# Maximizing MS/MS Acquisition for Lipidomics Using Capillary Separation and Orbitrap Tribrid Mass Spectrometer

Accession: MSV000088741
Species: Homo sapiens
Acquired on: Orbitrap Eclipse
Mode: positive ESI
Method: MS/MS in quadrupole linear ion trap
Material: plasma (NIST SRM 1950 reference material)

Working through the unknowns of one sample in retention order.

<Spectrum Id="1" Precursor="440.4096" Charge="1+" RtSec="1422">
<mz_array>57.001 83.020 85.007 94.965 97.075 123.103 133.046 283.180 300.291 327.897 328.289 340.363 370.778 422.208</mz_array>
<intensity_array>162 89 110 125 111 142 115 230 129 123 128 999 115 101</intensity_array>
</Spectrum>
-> Ion formula probably C27H54NO3+.

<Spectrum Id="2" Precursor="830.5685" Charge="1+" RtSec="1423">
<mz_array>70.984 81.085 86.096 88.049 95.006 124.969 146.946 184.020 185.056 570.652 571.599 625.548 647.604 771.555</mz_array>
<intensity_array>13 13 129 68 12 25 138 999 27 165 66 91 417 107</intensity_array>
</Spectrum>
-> Ion formula probably C46H82NNaO8P+. This scan alone may not settle the call.

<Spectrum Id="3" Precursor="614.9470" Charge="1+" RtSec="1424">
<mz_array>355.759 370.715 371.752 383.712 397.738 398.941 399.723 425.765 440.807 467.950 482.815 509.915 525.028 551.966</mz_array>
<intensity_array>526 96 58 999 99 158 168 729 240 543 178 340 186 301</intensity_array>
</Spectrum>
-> Reads as inorganic or metal-containing ion.
